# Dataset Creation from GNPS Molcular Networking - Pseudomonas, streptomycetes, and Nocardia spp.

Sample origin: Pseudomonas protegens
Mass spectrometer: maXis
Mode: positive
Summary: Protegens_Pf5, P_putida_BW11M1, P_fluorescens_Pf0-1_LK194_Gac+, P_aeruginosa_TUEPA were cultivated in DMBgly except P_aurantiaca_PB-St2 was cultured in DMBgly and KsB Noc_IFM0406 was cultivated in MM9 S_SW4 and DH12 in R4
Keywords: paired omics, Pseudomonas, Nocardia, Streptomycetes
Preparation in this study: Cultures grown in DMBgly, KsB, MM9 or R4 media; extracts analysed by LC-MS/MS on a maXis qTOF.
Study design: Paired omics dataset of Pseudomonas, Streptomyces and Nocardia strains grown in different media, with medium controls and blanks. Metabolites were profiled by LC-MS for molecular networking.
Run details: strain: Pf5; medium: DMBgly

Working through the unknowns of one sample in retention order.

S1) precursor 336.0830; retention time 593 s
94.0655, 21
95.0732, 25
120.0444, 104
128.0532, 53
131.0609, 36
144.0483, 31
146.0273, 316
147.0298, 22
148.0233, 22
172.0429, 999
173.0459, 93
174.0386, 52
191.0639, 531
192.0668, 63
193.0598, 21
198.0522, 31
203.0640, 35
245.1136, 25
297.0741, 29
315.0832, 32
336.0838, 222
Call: Best ion formula, uncertain: C15H18N3O2S2+.
Peak assignments: 336.0838 C15H18N3O2S2+ precursor; 191.0639 C10H11N2S+; 172.0429 C7H10NO2S+; 146.0273 C5H8NO2S+; 128.0532 C6H10NS+; 120.0444 C7H6NO+

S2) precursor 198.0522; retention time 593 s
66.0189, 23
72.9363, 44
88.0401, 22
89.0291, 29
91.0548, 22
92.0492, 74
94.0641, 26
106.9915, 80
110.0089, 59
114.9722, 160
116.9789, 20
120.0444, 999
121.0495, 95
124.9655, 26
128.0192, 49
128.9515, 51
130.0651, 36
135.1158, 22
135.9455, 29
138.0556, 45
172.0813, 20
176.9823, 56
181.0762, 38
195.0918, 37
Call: C10H9NNaO2+; most likely C10H9NO2 as [M+Na]+. No structure assigned. A better scan would help confirm this.
Peak assignments: 138.0556 C7H8NO2+ loss of C3HNa; 120.0444 C7H6NO+ loss of C3H3NaO; 92.0492 C6H6N+

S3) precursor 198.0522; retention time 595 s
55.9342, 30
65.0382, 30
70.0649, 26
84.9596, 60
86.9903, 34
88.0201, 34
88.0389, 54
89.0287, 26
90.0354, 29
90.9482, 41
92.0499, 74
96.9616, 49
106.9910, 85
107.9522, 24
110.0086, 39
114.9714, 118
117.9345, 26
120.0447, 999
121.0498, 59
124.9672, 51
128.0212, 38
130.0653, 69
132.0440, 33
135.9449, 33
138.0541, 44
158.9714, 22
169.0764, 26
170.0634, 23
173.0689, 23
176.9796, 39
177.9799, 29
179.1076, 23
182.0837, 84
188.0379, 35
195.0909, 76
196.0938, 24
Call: C10H9NNaO2+; most likely C10H9NO2 as [M+Na]+. No structure assigned. A better scan would help confirm this.
Peak assignments: 130.0653 C9H8N+ loss of CHNaO2; 120.0447 C7H6NO+ loss of C3H3NaO; 92.0499 C6H6N+; 88.0389 C3H6NO2+

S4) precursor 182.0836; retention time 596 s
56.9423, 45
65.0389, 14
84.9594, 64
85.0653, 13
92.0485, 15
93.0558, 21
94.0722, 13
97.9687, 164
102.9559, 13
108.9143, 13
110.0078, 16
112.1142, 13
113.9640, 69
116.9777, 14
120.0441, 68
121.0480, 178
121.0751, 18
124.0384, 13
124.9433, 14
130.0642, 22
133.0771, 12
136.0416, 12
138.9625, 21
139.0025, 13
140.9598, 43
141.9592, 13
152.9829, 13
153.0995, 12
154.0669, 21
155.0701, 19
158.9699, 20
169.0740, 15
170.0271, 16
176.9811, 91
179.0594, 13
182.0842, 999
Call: Fragments with one fitting formula: 85.0653 C5H9O+.

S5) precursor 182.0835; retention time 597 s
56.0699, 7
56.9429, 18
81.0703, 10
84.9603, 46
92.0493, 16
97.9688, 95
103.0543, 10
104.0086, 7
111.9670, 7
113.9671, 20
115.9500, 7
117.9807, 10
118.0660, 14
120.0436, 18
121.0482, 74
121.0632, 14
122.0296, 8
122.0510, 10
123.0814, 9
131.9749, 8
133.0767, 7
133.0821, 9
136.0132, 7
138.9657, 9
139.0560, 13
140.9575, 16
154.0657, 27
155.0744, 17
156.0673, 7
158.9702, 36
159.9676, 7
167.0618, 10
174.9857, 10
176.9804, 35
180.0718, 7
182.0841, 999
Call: Fragments with one fitting formula: 133.0767 C8H9N2+, 103.0543 C8H7+, 81.0703 C6H9+.

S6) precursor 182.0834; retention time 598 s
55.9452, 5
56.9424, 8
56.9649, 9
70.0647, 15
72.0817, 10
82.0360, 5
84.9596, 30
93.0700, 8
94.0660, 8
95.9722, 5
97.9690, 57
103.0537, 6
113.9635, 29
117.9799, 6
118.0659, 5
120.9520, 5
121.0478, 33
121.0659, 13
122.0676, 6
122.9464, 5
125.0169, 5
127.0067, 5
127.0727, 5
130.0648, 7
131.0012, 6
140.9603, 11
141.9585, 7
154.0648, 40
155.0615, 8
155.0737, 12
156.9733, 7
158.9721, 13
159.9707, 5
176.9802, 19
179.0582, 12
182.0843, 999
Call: Neutral losses: HCN to 155.0737. Fragments with one fitting formula: 118.0659 C8H8N+.

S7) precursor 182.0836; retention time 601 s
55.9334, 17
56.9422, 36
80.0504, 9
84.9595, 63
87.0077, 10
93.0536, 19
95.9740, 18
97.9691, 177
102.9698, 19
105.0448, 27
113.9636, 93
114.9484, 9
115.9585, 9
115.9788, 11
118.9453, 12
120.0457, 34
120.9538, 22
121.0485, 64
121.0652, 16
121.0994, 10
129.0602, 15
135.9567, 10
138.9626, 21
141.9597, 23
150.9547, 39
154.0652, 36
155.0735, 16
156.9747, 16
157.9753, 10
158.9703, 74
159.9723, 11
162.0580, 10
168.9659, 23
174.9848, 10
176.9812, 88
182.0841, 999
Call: Fragments with one fitting formula: 121.0652 C8H9O+.

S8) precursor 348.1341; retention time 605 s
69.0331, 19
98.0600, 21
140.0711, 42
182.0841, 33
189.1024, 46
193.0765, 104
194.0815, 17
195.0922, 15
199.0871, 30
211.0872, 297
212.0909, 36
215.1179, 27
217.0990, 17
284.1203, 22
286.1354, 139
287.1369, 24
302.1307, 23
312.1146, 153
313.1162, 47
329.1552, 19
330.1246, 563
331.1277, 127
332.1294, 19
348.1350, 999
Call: C20H18N3O3+; most likely C20H17N3O3 as [M+H]+. No structure assigned.
Peak assignments: 348.1350 C20H18N3O3+ precursor; 330.1246 C20H16N3O2+ loss of H2O; 312.1146 C20H14N3O+ loss of 2 H2O; 286.1354 C19H16N3+ loss of CH2O3; 211.0872 C13H11N2O+; 199.0871 C12H11N2O+; 193.0765 C13H9N2+; 189.1024 C11H13N2O+; 140.0711 C7H10NO2+

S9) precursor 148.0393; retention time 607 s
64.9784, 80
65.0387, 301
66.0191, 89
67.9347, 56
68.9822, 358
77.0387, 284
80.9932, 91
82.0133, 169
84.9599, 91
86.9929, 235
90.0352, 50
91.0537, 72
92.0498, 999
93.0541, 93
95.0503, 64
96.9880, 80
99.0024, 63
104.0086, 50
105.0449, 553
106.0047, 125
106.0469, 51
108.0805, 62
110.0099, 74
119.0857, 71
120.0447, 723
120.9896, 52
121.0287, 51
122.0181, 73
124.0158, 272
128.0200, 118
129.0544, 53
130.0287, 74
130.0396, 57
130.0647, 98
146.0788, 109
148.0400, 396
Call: C8H6NO2+; most likely C8H5NO2 as [M+H]+. No structure assigned.
Chance of each structure for C8H5NO2 [M+H]+: Isatin, O=C1C(O)=Nc2ccccc21: 14%; 2-isocyanatobenzaldehyde, O=C=Nc1ccccc1C=O: 3%; none of these: 83%
Peak assignments: 148.0400 C8H6NO2+ precursor; 121.0287 C7H5O2+ loss of HCN; 120.0447 C7H6NO+ loss of CO; 92.0498 C6H6N+ loss of C2O2; 77.0387 C6H5+ loss of C2HNO2; 65.0387 C5H5+ loss of C3HNO2

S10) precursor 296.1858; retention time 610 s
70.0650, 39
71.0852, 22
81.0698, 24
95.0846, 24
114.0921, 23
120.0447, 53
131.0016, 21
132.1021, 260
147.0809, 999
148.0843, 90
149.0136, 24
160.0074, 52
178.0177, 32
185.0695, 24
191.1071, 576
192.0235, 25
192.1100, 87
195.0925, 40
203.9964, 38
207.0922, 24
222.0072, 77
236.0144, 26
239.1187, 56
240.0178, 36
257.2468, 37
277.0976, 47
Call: Fragments with one fitting formula: 132.1021 C6H14NO2+. Formula candidates: C16H26NO4+ (49% of fragment height).

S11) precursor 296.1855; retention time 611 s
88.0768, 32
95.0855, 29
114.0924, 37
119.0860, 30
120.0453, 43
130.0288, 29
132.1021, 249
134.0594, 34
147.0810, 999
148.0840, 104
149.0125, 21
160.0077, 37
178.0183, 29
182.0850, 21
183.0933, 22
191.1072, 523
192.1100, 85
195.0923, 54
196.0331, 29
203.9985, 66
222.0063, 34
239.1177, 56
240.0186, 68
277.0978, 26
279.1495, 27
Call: C16H26NO4+; most likely C16H25NO4 as [M+H]+. No structure assigned. Class: Benzene and substituted derivatives.
Chance of each structure for C16H25NO4 [M+H]+: Cc1cc(C)c(C(=O)OCCN(CCO)CCO)c(C)c1 (in silico): 19%; none of these: 81%
Peak assignments: 191.1072 C12H15O2+; 147.0810 C10H11O+; 132.1021 C6H14NO2+; 120.0453 C7H6NO+

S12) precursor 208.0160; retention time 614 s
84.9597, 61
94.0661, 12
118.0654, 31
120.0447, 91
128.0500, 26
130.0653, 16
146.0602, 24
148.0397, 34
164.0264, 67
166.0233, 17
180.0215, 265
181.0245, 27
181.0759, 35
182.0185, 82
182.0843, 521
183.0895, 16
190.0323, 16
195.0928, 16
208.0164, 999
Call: Neutral losses: CO to 180.0215, CO2 to 164.0264.

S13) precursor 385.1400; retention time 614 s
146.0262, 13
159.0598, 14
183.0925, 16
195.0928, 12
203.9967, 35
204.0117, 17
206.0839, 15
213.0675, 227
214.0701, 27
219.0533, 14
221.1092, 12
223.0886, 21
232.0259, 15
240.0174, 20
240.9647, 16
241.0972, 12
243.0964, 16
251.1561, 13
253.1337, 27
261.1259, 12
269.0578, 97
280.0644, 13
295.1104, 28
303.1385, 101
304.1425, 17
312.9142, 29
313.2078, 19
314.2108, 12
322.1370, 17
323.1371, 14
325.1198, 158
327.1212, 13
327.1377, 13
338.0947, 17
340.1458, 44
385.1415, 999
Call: Best ion formula, uncertain: C23H22NaO4+.
Peak assignments: 385.1415 C23H22NaO4+ precursor; 327.1377 C23H19O2+ loss of H3NaO2; 325.1198 C21H18NaO2+ loss of C2H4O2; 303.1385 C21H19O2+ loss of C2H3NaO2; 295.1104 C20H16NaO+ loss of C3H6O3; 269.0578 C17H10NaO2+; 261.1259 C17H18NaO+

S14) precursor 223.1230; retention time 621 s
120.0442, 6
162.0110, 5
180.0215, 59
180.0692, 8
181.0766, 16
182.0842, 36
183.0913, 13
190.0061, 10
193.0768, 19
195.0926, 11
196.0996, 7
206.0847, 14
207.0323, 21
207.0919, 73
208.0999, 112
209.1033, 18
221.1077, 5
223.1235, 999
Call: Best ion formula, uncertain: C15H15N2+.
Peak assignments: 223.1235 C15H15N2+ precursor; 208.0999 C14H12N2+•; 207.0919 C14H11N2+ loss of CH4; 195.0926 C13H11N2+ loss of C2H4; 193.0768 C13H9N2+ loss of C2H6; 183.0913 C12H11N2+ loss of C3H4; 182.0842 C12H10N2+•; 181.0766 C12H9N2+ loss of C3H6

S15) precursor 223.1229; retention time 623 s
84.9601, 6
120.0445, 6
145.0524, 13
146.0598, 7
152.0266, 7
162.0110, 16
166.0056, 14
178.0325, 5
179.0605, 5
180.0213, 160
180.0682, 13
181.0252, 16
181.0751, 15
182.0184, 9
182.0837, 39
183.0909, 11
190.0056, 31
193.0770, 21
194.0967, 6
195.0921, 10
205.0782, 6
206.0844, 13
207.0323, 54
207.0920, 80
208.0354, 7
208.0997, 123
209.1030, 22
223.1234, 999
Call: Best ion formula, uncertain: C15H15N2+.

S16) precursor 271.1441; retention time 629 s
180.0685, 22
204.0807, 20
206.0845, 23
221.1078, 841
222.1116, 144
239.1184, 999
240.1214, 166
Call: Neutral losses: CH4O to 239.1184. Formula candidates: C16H19N2O2+ (68% of fragment height). If right, neutral C16H18N2O2, [M+H]+. Under C16H19N2O2+: main product ions: 239.1184 C15H15N2O+, 221.1078 C15H13N2+.
